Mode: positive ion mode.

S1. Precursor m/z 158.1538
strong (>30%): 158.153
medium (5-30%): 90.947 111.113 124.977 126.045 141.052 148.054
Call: Best ion formula, uncertain: C9H20NO+. This scan alone may not settle the call. It comes off at 4.4 min.

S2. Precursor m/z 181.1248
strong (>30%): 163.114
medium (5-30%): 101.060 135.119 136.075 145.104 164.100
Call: Precursor loses NH3 to 164.100, H2O to 163.114, 2 H2O to 145.104, CH2O2 to 135.119. By mass alone: 135.119 C10H15+. It comes off at 3.8 min.

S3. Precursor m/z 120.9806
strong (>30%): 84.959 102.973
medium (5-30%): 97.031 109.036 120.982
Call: Likely inorganic or metal-containing ion. This scan alone may not settle the call. Estimated probability 0.76. It comes off at 4.1 min.

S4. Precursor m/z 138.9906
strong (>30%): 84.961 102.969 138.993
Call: Probably not a sample metabolite as such: calcium adduct ion, CaCH7O5+. This scan alone may not settle the call. Estimated probability 0.80. It comes off at 6.3 min.

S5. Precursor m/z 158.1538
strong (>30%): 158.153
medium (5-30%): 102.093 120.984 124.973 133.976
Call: Likely formula C9H19NO ([M+H]+, ion C9H20NO+). It comes off at 4.3 min.

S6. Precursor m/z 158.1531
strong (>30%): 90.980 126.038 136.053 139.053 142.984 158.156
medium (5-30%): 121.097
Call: Best ion formula, uncertain: C9H20NO+. This scan alone may not settle the call. It comes off at 4.4 min.

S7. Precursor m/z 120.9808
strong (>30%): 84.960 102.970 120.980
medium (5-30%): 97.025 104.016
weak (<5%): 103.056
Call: Likely inorganic or metal-containing ion. This scan alone may not settle the call. Estimated probability 0.73. It comes off at 3.4 min.

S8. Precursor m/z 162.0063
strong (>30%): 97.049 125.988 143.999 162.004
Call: Likely inorganic or metal-containing ion. This scan alone may not settle the call. Estimated probability 0.75. It comes off at 4.5 min.

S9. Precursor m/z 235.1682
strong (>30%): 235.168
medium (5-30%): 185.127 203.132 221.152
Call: Composition C15H23O2+; not identified further. This scan alone may not settle the call. It comes off at 5.9 min.

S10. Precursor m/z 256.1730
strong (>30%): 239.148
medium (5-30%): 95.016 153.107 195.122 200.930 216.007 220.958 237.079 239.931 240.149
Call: Precursor loses NH3 to 239.148. Tentative formulas, best first: C14H26NOS+, score 0.10. It comes off at 4.1 min.

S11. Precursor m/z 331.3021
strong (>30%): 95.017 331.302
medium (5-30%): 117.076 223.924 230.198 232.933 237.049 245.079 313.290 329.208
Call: Precursor loses H2O to 313.290. It comes off at 6.4 min.

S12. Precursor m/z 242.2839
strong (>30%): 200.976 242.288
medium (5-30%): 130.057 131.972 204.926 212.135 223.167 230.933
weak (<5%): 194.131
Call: Best ion formula, uncertain: C16H36N+. Much of the strong signal is not assigned to this ion. It comes off at 6.0 min.

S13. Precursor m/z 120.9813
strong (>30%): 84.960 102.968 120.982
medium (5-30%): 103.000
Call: Likely inorganic or metal-containing ion. This scan alone may not settle the call. Estimated probability 0.78. It comes off at 5.9 min.

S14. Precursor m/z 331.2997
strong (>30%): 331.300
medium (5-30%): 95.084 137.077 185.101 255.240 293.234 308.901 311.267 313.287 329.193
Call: Precursor loses H2O to 313.287. Tentative formulas, best first: C18H39N2O3+, score 0.09. It comes off at 6.5 min.

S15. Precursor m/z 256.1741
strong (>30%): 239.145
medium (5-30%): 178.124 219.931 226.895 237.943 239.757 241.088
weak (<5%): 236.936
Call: Tentative formulas, best first: C14H26NOS+, score 0.60. If right, neutral C14H25NOS, [M+H]+. Assuming C14H26NOS+: main product ions: 239.145 C14H23OS+, 178.124 C11H16NO+. It comes off at 4.7 min.

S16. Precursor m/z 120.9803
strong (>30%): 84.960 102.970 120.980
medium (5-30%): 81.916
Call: Likely inorganic or metal-containing ion. This scan alone may not settle the call. Estimated probability 0.76. It comes off at 4.6 min.

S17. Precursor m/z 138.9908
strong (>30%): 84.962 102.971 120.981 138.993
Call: Probably not a sample metabolite as such: calcium adduct ion, CaCH7O5+. Estimated probability 0.79. It comes off at 4.5 min.

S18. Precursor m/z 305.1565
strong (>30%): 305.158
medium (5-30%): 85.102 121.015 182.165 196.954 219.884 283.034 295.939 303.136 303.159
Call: By mass alone: 85.102 C6H13+. It comes off at 3.6 min.

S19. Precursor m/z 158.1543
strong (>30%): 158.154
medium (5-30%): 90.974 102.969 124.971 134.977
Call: Best ion formula, uncertain: C9H20NO+. This scan alone may not settle the call. It comes off at 4.3 min.

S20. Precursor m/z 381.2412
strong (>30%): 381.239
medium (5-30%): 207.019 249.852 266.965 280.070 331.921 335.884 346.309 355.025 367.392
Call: Best ion formula, uncertain: C23H34NaO3+. This ion alone may not settle the call. It comes off at 5.6 min.

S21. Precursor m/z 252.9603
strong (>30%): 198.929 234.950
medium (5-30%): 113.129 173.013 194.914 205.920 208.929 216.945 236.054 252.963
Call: Likely inorganic or metal-containing ion. Estimated probability 0.80. It comes off at 3.8 min.

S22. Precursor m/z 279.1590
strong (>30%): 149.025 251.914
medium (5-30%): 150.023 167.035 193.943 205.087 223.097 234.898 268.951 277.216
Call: Likely formula C16H22O4 ([M+H]+, ion C16H23O4+). Much of the strong signal is not assigned to this ion. It comes off at 6.3 min.

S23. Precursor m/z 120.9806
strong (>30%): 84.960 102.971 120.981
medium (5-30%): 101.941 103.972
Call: Probably not a sample metabolite as such: calcium adduct ion, CaCH5O4+. This scan alone may not settle the call. Estimated probability 0.81. It comes off at 5.9 min.

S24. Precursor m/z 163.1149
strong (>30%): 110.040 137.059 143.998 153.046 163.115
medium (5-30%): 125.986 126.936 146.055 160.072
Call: Best ion formula, uncertain: C8H19OS+. This ion alone may not settle the call. Much of the strong signal is not assigned to this ion. It comes off at 3.5 min.

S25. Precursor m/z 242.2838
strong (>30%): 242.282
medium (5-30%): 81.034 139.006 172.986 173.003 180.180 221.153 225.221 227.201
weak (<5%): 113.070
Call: Best ion formula, uncertain: C16H36N+. It comes off at 5.9 min.

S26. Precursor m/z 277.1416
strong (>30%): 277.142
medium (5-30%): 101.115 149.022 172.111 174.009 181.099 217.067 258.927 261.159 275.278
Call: Composition C14H22NaO4+; not identified further. This ion alone may not settle the call. It comes off at 4.5 min.

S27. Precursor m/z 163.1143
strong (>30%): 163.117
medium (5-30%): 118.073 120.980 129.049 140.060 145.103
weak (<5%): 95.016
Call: Best ion formula, uncertain: C8H19OS+. This ion alone may not settle the call. It comes off at 3.5 min.

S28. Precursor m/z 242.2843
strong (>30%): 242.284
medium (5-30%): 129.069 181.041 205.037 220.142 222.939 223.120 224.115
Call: Best ion formula, uncertain: C16H36N+. It comes off at 5.9 min.

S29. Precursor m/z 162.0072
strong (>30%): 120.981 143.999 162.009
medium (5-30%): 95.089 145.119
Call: Likely inorganic or metal-containing ion. This scan alone may not settle the call. Estimated probability 0.76. It comes off at 4.1 min.

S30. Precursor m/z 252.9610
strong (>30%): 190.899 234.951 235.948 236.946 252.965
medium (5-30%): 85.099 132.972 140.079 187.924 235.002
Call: Likely inorganic or metal-containing ion. This scan alone may not settle the call. Estimated probability 0.76. It comes off at 3.7 min.

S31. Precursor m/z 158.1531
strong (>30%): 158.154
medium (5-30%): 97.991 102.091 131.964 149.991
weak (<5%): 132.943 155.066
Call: Best ion formula, uncertain: C9H20NO+. This scan alone may not settle the call. It comes off at 4.3 min.

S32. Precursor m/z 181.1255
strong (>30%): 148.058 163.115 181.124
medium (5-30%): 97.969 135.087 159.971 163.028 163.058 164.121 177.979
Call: Best ion formula, uncertain: C8H21O2S+. This scan alone may not settle the call. It comes off at 3.5 min.

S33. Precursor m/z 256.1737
strong (>30%): 239.147 [C14H23OS+ (loss of NH3)]
medium (5-30%): 175.964 236.954 237.941
weak (<5%): 239.257
Call: Best ion formula, uncertain: C14H26NOS+. Estimated probability 0.66. It comes off at 3.7 min.
Candidates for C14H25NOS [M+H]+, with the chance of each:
- 2-[2-(1-adamantyl)-2-aminoethyl]sulfanylethanol, NC(CSCCO)C12CC3CC(CC(C3)C1)C2 10%
- none of these 90%

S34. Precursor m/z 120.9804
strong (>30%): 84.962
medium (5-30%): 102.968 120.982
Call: Likely inorganic or metal-containing ion. This scan alone may not settle the call. Estimated probability 0.78. It comes off at 4.6 min.

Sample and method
Instrument: maXis
Run details: run type: blank; method: C18 reverse phase, ESI positive, maXis
Data set: Shiseido skin samples
Keywords: skin, beauty products
Accession: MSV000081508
